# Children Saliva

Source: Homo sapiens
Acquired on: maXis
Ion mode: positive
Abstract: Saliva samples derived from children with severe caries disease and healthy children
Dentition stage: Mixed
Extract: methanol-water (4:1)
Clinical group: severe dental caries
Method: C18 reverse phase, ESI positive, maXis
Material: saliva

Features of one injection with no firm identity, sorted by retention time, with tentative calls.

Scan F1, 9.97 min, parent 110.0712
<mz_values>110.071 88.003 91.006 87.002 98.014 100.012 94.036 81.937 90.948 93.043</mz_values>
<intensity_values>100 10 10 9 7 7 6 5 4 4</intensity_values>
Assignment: Ion C5H8N3+, likely [M+H]+ of C5H7N3; structure open.

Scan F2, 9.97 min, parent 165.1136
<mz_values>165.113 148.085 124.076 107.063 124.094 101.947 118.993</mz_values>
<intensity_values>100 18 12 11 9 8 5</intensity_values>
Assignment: Tentative composition C8H13N4+. A better scan would help confirm this.

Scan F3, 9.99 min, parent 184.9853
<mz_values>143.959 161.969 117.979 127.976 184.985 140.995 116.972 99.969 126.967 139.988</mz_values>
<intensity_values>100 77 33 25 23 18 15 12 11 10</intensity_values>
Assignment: Reads as inorganic or metal-containing ion. Confidence 0.80.

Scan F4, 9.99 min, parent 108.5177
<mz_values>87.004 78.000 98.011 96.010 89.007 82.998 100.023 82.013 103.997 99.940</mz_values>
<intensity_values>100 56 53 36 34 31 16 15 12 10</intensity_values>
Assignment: Reads as inorganic or metal-containing ion. A better scan would help confirm this. Confidence 0.76.

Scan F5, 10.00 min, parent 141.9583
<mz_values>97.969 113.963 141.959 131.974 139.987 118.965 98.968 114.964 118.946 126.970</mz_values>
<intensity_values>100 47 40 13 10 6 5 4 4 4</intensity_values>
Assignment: Reads as inorganic or metal-containing ion. Confidence 0.80.

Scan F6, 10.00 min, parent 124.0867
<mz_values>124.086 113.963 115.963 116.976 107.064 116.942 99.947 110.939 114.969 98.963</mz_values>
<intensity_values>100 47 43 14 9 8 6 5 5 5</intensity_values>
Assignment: Tentative composition C6H10N3+. A better scan would help confirm this.

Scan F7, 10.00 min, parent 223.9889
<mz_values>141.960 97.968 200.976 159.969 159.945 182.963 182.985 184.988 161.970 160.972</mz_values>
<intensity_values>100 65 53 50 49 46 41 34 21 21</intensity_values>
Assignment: Reads as inorganic or metal-containing ion. Confidence 0.80.
